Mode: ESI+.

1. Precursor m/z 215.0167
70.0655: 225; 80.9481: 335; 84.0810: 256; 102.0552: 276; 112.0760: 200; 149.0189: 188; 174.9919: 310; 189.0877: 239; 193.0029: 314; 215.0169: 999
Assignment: No annotation. tR 0.4 min.

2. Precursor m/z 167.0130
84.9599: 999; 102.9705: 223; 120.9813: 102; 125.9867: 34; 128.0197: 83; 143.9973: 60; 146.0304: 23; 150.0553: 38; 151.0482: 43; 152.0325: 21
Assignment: Reads as inorganic or metal-containing ion. tR 0.4 min.

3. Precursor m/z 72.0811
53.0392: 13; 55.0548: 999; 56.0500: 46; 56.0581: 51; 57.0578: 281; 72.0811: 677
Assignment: The ion is C4H10N+. tR 0.4 min.
Annotated peaks: 55.0548 = C4H7+ (NH3 lost); 56.0500 = C3H6N+ (CH4 lost); 72.0811 = precursor

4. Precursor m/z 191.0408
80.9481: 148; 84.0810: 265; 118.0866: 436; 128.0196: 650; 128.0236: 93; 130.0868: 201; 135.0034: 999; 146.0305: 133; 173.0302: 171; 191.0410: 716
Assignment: Precursor loses H2O to 173.0302. tR 0.3 min.

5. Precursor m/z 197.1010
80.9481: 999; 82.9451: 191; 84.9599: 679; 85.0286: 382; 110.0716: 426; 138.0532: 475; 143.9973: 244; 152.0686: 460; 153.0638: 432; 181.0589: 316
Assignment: Unknown. tR 0.3 min.

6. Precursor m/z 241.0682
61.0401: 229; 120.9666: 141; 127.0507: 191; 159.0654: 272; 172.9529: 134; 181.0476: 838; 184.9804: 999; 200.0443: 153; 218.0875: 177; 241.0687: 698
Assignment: Precursor loses C2H4O2 to 181.0476. tR 0.4 min.

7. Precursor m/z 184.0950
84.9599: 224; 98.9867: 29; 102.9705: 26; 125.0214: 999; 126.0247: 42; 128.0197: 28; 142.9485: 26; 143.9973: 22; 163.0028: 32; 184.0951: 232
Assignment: Likely formula C7H15NO3 ([M+Na]+, ion C7H15NNaO3+). Another ion of the same compound would help confirm this. tR 0.3 min.
Annotated peaks: 125.0214 = C4H6NaO3+ (C3H9N lost); 184.0951 = precursor

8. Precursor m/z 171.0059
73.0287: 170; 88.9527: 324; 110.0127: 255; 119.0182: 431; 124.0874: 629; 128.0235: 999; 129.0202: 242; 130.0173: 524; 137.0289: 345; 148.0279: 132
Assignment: Precursor loses H3PO4 to 73.0287. By mass alone: 73.0287 C3H5O2+. tR 0.2 min.

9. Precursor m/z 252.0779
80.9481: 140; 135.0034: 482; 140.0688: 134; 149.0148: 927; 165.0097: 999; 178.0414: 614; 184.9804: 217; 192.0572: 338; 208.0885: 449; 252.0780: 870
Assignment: Tentatively Ergothioneine, C[N+](C)(C)C(Cc1cnc([S-])[nH]1)C(=O)O or a related isomer (C9H15N3O2S, [M+Na]+). tR 0.3 min.
Annotated peaks: 135.0034 = C3H2N3NaO2+•; 140.0688 = C5H11NNaO2+ (C4H4N2S lost); 149.0148 = C5H6N2NaS+ (C4H9NO2 lost); 165.0097 = C5H6N2NaOS+ (C4H9NO lost); 178.0414 = C6H9N3NaS+ (C3H6O2 lost); 192.0572 = C7H11N3NaS+ (C2H4O2 lost); 208.0885 = C8H15N3NaS+ (CO2 lost); 252.0780 = precursor
Possible structures for C9H15N3O2S [M+Na]+ (probability): Ergothioneine, C[N+](C)(C)C(Cc1cnc([S-])[nH]1)C(=O)O, p=0.45; other, p=0.55

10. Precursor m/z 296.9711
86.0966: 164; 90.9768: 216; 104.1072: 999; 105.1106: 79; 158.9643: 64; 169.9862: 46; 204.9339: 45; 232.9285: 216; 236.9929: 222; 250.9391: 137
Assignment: Reads as inorganic or metal-containing ion. This scan alone may not settle the call. tR 0.2 min.

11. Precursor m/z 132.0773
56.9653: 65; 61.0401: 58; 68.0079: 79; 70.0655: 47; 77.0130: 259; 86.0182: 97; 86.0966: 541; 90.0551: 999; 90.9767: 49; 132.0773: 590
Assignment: [M+H]+ of C4H9N3O2, probably Creatine, CN(CC(=O)O)C(=N)N. Likely class: Carboxylic acids and derivatives. This scan alone may not settle the call. tR 0.3 min.
Annotated peaks: 90.0551 = C3H8NO2+ (CH2N2 lost); 132.0773 = precursor
Possible structures for C4H9N3O2 [M+H]+ (probability): Creatine, CN(CC(=O)O)C(=N)N, p=0.89; other, p=0.11

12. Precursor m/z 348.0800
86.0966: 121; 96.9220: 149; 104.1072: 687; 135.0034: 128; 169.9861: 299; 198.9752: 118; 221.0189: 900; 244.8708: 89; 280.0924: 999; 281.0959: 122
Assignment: By mass alone: 104.1072 C5H14NO+, 86.0966 C5H12N+. tR 0.3 min.

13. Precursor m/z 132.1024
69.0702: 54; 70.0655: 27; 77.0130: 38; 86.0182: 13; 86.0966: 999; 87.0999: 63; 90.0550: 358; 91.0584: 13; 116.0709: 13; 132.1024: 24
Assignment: Tentatively Leucine, CC(C)CC(N)C(=O)O or a related isomer (C6H13NO2, [M+H]+). Likely class: Carboxylic acids and derivatives. tR 0.3 min.
Annotated peaks: 69.0702 = C5H9+ (CH5NO2 lost); 86.0966 = C5H12N+ (CH2O2 lost); 90.0550 = C3H8NO2+ (C3H6 lost); 132.1024 = precursor
Possible structures for C6H13NO2 [M+H]+ (probability): Leucine, CC(C)CC(N)C(=O)O, p=0.55; Isoleucine, CCC(C)C(N)C(=O)O, p=0.06; other, p=0.39

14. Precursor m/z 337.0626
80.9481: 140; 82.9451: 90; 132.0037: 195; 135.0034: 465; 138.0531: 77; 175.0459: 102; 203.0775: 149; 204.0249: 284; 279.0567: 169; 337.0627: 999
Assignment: Candidate ion formulas, none certain: C9H13N4O10+ (score 0.09, explains 71%). tR 0.3 min.

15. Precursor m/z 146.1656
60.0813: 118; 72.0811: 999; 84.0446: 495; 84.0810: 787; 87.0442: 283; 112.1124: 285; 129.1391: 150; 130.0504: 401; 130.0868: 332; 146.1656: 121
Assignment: spermidine, NCCCCNCCCN; C7H19N3, [M+H]+. No standard was run. Much of the strong signal is not assigned to this ion. tR 0.3 min.

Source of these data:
Organism or sample type: Mus musculus
MS platform: Q Exactive
Preparation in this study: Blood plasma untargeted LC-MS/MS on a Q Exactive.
Study design: Mice were raised for 10 weeks under normal oxygen or intermittent hypoxia. Blood plasma was profiled by untargeted LC-MS to look for metabolic differences.
This injection: time: 10 weeks; material: blood plasma
Data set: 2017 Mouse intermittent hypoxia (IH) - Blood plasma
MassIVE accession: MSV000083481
